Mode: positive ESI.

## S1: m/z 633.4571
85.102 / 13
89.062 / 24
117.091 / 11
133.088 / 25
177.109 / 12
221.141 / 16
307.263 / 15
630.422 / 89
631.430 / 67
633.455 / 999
Low-mass fragments fit 117.091 C6H13O2+. No confident formula. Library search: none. Elutes at 396 s.

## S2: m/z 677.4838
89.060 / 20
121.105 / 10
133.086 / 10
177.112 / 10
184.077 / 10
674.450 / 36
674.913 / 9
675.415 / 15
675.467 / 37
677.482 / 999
Best ion formula, uncertain: C34H70NaO11+. This ion alone may not settle the call. Elutes at 396 s.

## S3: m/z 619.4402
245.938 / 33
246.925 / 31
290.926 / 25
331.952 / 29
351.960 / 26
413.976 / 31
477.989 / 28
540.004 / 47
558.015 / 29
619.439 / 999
Best ion formula, uncertain: C31H64NaO10+. This ion alone may not settle the call. Elutes at 396 s.

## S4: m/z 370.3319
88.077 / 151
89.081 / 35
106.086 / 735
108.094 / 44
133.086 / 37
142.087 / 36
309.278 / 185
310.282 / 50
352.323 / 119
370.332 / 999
Ion formula C22H44NO3+; adduct and structure open. A better scan would help confirm this. Confidence 0.94. Elutes at 397 s.
Peak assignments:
106.086 C4H12NO2+
142.087 C7H12NO2+
309.278 C20H37O2+ loss of C2H7NO
370.332 C22H44NO3+ precursor

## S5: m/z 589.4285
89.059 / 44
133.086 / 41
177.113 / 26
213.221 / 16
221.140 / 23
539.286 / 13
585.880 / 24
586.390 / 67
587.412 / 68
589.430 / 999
C30H62NaO9+; most likely C30H62O9 as [M+Na]+. No structure assigned. Elutes at 397 s.

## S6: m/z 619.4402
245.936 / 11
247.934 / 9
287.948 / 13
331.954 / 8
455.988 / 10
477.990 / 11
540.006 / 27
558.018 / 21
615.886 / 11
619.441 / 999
Ion formula C31H64NaO10+; adduct and structure open. This ion alone may not settle the call. Elutes at 398 s.

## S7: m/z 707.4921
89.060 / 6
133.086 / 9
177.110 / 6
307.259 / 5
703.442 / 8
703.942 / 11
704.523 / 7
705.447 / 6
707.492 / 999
Best ion formula, uncertain: C35H72NaO12+. This ion alone may not settle the call. Elutes at 398 s.

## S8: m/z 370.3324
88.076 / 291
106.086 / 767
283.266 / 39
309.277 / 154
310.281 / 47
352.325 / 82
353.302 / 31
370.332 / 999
Ion formula C22H44NO3+; adduct and structure open. A better scan would help confirm this. Confidence 0.94. Elutes at 398 s.
Peak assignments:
88.076 C4H10NO+
106.086 C4H12NO2+
370.332 C22H44NO3+ precursor

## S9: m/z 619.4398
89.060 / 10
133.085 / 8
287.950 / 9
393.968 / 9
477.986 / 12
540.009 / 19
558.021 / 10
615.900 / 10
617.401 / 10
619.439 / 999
Ion formula C31H64NaO10+; adduct and structure open. This ion alone may not settle the call. Elutes at 398 s.

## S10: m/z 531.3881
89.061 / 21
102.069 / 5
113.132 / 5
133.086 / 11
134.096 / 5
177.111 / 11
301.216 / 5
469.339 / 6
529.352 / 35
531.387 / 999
Best ion formula, uncertain: C27H56NaO8+. A better scan would help confirm this. Elutes at 399 s.

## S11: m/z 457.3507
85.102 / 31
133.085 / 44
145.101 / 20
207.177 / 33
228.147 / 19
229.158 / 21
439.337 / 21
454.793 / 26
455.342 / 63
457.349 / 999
Low-mass fragments fit 145.101 C11H13+, 85.102 C6H13+. No confident formula. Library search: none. Elutes at 400 s.

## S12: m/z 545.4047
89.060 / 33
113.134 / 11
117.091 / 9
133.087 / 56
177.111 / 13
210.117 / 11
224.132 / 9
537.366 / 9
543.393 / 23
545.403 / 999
Best ion formula, uncertain: C30H57O8+. Elutes at 400 s.

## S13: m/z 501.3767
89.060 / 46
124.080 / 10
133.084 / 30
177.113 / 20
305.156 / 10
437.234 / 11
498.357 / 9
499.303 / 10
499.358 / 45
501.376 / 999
Best ion formula, uncertain: C26H54NaO7+. Elutes at 401 s.

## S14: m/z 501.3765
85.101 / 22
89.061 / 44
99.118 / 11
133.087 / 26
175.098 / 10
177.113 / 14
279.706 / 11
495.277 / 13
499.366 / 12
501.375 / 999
Best ion formula, uncertain: C26H54NaO7+. A better scan would help confirm this. Elutes at 401 s.

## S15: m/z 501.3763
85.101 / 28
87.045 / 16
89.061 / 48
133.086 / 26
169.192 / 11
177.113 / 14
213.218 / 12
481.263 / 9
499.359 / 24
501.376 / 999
Best ion formula, uncertain: C26H54NaO7+. Elutes at 402 s.

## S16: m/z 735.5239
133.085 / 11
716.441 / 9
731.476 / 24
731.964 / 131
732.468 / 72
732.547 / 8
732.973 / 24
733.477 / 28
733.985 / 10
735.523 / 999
Best ion formula, uncertain: C37H76NaO12+. This ion alone may not settle the call. Elutes at 406 s.

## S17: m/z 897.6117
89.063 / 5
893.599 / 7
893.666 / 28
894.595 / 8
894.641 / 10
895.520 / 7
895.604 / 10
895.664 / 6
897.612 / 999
Best ion formula, uncertain: C44H90NaO16+. This ion alone may not settle the call. Elutes at 408 s.

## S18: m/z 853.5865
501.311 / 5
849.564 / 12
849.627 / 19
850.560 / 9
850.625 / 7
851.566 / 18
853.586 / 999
Best ion formula, uncertain: C42H86NaO15+. This ion alone may not settle the call. Elutes at 408 s.

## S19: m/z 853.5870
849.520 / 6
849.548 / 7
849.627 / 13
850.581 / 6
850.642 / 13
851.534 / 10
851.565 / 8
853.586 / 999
Best ion formula, uncertain: C42H86NaO15+. This ion alone may not settle the call. Elutes at 409 s.

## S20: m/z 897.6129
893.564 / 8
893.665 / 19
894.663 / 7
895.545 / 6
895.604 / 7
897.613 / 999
Best ion formula, uncertain: C44H90NaO16+. This ion alone may not settle the call. Elutes at 409 s.

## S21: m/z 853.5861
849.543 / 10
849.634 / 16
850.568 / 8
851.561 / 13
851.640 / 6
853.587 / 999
Best ion formula, uncertain: C42H86NaO15+. This ion alone may not settle the call. Elutes at 410 s.

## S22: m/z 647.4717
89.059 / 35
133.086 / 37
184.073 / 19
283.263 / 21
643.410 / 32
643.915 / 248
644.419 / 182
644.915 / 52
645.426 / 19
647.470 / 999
Low-mass fragments fit 133.086 C6H13O3+, 89.059 C4H9O2+. No confident formula. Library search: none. Elutes at 410 s.

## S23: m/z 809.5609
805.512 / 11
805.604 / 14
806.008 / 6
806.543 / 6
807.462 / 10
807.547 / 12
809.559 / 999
Best ion formula, uncertain: C43H83KN2O7P+. This ion alone may not settle the call. Elutes at 411 s.

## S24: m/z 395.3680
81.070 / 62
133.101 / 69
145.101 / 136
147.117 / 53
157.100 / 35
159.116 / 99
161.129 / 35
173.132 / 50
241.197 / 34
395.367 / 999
Best ion formula, uncertain: C29H47+. Likely class: Steroids and steroid derivatives. Confidence 0.88. Elutes at 411 s.
Chance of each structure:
0.19 Ikshusterol, CCC(CCC(C)C1CCC2C3C(O)C=C4CC(O)CCC4(C)C3CCC12C)C(C)C as [M+H-2H2O]+
0.04 Stigmast-4-ene-3,6-diol, CCC(CCC(C)C1CCC2C3CC(O)C4=CC(O)CCC4(C)C3CCC12C)C(C)C as [M+H-2H2O]+
0.04 CCC(CCC(C)C1CCC2C3C=CC4=CC=CCC4(C)C3CCC12C)C(C)C as [M+H]+
0.73 something else
Peak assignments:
81.070 C6H9+
133.101 C10H13+
145.101 C11H13+
147.117 C11H15+
157.100 C12H13+
159.116 C12H15+
173.132 C13H17+
395.367 C29H47+ precursor

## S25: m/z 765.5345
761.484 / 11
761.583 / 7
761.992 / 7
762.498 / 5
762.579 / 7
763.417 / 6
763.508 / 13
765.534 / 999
Best ion formula, uncertain: C38H78NaO13+. This ion alone may not settle the call. Elutes at 412 s.

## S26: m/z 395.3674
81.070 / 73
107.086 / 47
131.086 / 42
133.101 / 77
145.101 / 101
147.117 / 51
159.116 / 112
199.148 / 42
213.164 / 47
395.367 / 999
Best ion formula, uncertain: C29H47+. Likely class: Steroids and steroid derivatives. Confidence 0.88. Elutes at 412 s.
Chance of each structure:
0.19 Ikshusterol, CCC(CCC(C)C1CCC2C3C(O)C=C4CC(O)CCC4(C)C3CCC12C)C(C)C as [M+H-2H2O]+
0.04 Stigmast-4-ene-3,6-diol, CCC(CCC(C)C1CCC2C3CC(O)C4=CC(O)CCC4(C)C3CCC12C)C(C)C as [M+H-2H2O]+
0.04 CCC(CCC(C)C1CCC2C3C=CC4=CC=CCC4(C)C3CCC12C)C(C)C as [M+H]+
0.73 something else
Peak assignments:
81.070 C6H9+
107.086 C8H11+
131.086 C10H11+
133.101 C10H13+
145.101 C11H13+
147.117 C11H15+
159.116 C12H15+
199.148 C15H19+ loss of C14H28
395.367 C29H47+ precursor

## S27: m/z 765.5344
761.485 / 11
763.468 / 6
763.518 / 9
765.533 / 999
Best ion formula, uncertain: C38H78NaO13+. This ion alone may not settle the call. Elutes at 412 s.

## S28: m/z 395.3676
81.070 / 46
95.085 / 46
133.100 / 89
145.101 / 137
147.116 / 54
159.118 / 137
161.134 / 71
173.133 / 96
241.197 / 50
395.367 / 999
Best ion formula, uncertain: C29H47+. Elutes at 413 s.

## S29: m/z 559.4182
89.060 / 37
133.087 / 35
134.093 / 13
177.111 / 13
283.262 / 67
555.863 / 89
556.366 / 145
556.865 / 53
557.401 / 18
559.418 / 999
Low-mass fragments fit 89.060 C4H9O2+. Commonly read as 89.060 (polyethylene glycol unit), though other structures fit. No confident formula. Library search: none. Elutes at 414 s.

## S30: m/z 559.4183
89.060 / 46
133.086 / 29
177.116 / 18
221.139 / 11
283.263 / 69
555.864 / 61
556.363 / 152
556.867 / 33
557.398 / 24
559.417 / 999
Low-mass fragments fit 133.086 C6H13O3+, 89.060 C4H9O2+. Commonly read as 133.086 (polyethylene glycol unit), 89.060 (polyethylene glycol unit), though other structures fit. No confident formula. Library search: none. Elutes at 416 s.

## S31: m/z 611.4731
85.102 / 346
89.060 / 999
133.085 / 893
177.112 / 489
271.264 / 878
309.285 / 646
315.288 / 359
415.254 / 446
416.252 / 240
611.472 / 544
C32H67O10+; most likely C32H66O10 as [M+H]+. No structure assigned. Elutes at 418 s.

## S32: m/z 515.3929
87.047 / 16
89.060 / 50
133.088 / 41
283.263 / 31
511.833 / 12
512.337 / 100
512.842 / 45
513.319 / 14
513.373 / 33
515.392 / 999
Low-mass fragments fit 89.060 C4H9O2+. Commonly read as 89.060 (polyethylene glycol unit), though other structures fit. No confident formula. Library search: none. Elutes at 418 s.

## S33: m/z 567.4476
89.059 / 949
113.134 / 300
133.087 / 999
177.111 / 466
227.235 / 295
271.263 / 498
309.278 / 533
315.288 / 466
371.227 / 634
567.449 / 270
C30H63O9+; most likely C30H62O9 as [M+H]+. No structure assigned. A better scan would help confirm this. Confidence 0.77. Elutes at 420 s.
Chance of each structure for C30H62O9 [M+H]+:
0.32 CCCCCCCCCCCCCCOCCOCCOCCOCCOCCOCCOCCOCCO
0.68 something else
Peak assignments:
89.059 C4H9O2+
133.087 C6H13O3+
177.111 C8H17O4+
271.263 C17H35O2+
309.278 C20H37O2+
315.288 C19H39O3+
371.227 C16H35O9+ loss of C14H28
567.449 C30H63O9+ precursor

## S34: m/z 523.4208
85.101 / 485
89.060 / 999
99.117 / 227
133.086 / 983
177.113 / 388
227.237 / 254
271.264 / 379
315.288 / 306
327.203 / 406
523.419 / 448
C28H59O8+; most likely C28H58O8 as [M+H]+. No structure assigned. A better scan would help confirm this. Confidence 0.72. Elutes at 420 s.
Chance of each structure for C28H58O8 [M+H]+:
0.28 CCCCCCCCCCCCCCOCCOCCOCCOCCOCCOCCOCCO
0.72 something else
Peak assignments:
85.101 C6H13+
99.117 C7H15+
227.237 C15H31O+
315.288 C19H39O3+
523.419 C28H59O8+ precursor
